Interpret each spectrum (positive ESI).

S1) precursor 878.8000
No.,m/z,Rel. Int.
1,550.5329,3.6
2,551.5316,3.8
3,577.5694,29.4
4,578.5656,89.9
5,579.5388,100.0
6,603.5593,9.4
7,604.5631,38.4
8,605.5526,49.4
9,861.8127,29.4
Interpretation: Best ion formula, uncertain: C55H106NO6+. The selected precursor is its M+2 isotope peak. Elutes at 68.7 min.

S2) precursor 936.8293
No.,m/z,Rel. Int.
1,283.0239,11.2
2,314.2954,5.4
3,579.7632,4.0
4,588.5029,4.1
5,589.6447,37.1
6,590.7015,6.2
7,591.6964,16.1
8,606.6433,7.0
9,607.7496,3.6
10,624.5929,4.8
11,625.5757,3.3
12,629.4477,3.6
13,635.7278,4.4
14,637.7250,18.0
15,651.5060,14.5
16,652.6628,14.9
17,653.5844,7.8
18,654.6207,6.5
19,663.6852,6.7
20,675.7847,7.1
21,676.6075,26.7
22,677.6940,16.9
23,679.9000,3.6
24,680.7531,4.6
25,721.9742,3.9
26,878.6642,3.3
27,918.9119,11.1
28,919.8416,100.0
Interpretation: Best ion formula, uncertain: C61H110NO5+. This ion alone may not settle the call. Elutes at 69.4 min.

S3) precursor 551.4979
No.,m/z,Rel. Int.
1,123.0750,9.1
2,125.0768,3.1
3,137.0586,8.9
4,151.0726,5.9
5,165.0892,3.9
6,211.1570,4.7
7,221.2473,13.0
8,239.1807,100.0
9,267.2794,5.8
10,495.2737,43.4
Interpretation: Ion formula C35H67O4+; adduct and structure open. This scan alone may not settle the call. Elutes at 69.1 min.

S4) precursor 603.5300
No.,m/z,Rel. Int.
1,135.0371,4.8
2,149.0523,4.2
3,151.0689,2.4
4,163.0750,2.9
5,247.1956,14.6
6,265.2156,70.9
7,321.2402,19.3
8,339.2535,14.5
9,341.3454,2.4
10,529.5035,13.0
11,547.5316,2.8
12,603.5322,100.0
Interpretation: Best ion formula, uncertain: C39H71O4+. This scan alone may not settle the call. Elutes at 68.6 min.

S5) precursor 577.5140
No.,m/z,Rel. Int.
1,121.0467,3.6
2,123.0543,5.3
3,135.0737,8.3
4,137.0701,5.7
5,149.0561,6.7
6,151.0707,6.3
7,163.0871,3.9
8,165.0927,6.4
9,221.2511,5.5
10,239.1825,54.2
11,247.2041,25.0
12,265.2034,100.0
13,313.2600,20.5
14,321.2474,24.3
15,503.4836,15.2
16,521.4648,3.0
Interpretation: Ion formula C37H69O4+; adduct and structure open. This scan alone may not settle the call. Elutes at 68.8 min.

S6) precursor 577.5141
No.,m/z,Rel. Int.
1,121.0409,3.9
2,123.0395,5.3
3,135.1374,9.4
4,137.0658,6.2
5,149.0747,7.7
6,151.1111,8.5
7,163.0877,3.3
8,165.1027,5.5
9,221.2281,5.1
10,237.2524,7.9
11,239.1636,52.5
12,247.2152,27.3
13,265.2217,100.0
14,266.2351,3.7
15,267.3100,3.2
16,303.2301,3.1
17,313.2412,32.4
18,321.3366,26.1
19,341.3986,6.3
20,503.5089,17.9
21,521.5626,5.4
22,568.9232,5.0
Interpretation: Best ion formula, uncertain: C37H69O4+. This scan alone may not settle the call. Elutes at 69.8 min.

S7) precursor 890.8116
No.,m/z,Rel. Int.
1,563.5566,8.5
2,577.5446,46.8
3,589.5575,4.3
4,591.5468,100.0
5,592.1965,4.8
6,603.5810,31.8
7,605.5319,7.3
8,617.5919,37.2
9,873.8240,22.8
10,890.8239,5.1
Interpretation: Best ion formula, uncertain: C56H108NO6+. Elutes at 69.4 min.

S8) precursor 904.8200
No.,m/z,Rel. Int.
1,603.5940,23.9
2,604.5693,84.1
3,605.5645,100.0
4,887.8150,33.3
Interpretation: Best ion formula, uncertain: C57H108NO6+. The selected precursor is its M+2 isotope peak. Elutes at 68.7 min.

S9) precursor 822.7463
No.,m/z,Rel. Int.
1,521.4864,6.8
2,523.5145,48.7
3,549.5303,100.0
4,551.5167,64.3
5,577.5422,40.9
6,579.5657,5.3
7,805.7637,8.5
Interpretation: Ion formula C51H100NO6+; adduct and structure open. This scan alone may not settle the call. Elutes at 68.4 min.

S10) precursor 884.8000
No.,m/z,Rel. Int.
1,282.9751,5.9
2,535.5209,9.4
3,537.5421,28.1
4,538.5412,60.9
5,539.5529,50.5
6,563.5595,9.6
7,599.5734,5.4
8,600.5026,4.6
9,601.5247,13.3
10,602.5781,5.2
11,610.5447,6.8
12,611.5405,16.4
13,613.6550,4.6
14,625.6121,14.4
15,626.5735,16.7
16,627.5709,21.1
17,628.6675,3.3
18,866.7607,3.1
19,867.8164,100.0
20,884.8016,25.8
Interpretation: Best ion formula, uncertain: C57H106NO5+. This ion alone may not settle the call. Elutes at 69.3 min.

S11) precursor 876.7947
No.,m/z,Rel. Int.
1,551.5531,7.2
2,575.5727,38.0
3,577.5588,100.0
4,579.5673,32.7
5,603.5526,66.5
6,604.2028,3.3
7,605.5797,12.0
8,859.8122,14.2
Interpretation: Best ion formula, uncertain: C55H106NO6+. Confidence 0.50. Elutes at 69.6 min.
Annotated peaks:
575.5727 C39H75O2+
579.5673 C38H75O3+
603.5526 C36H75O6+

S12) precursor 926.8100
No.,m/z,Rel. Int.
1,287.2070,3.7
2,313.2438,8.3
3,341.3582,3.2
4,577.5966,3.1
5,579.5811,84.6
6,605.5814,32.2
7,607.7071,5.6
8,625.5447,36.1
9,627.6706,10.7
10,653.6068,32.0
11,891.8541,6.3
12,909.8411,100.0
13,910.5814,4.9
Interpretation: Best ion formula, uncertain: C59H108NO6+. Confidence 0.79. Elutes at 69.4 min.
Annotated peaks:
579.5811 C42H75+
605.5814 C40H77O3+
653.6068 C44H79NO2+•

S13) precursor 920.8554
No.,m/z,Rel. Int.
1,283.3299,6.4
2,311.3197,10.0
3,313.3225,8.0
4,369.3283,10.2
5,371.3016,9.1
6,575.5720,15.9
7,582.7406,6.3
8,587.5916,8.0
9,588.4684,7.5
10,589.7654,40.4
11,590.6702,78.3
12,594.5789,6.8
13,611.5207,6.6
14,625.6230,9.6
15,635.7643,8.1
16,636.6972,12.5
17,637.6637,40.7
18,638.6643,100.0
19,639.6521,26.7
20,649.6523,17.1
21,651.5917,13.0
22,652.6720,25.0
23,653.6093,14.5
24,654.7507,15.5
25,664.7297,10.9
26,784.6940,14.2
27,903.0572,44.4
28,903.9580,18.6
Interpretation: Best ion formula, uncertain: C58H114NO6+. Elutes at 69.3 min.

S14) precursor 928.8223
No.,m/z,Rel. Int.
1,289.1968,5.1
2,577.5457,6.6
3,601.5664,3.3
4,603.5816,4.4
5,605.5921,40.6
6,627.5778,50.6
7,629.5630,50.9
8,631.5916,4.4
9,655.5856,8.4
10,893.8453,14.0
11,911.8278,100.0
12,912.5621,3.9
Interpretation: Ion formula C59H110NO6+; adduct and structure open. This scan alone may not settle the call. Elutes at 69.5 min.

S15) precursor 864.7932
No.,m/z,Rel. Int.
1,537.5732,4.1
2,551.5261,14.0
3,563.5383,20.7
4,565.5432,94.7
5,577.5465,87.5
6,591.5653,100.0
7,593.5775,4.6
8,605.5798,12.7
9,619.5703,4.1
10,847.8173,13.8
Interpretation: Best ion formula, uncertain: C54H106NO6+. This scan alone may not settle the call. Elutes at 69.6 min.

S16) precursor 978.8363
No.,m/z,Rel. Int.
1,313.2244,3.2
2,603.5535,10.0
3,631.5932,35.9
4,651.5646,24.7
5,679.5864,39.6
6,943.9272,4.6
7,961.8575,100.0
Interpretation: Best ion formula, uncertain: C63H112NO6+. This scan alone may not settle the call. Elutes at 68.6 min.

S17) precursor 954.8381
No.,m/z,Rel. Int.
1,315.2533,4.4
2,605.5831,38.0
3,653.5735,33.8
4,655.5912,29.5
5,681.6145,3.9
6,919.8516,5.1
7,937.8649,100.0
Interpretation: Best ion formula, uncertain: C61H112NO6+. This scan alone may not settle the call. Elutes at 69.7 min.

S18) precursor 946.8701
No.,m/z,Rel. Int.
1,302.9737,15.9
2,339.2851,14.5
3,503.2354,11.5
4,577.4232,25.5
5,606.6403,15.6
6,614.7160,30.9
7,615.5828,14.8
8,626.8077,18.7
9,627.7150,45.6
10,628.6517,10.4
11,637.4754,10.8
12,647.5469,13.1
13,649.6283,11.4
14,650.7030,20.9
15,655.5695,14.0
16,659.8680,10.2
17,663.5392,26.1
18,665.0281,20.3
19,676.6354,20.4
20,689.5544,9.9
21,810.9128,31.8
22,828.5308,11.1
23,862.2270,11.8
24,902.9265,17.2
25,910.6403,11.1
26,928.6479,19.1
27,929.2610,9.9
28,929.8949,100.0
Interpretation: Best ion formula, uncertain: C60H116NO6+. Elutes at 69.0 min.

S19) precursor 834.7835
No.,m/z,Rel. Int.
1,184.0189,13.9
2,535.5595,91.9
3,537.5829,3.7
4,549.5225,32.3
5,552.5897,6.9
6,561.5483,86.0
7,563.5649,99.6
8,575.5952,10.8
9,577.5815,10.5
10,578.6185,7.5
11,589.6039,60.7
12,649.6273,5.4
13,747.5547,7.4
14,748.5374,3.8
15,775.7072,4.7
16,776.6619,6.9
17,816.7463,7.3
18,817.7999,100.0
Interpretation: Best ion formula, uncertain: C53H104NO5+. Elutes at 69.7 min.

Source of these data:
Source: Homo sapiens
MS platform: LTQ Orbitrap Velos
Preparation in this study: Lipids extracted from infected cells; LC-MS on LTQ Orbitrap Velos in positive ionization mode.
Strain: 2B4
Dose: MOI 5
Time: 36 h post-infection
Method: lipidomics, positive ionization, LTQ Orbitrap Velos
Material: cells
Treatment: mock infection
Title: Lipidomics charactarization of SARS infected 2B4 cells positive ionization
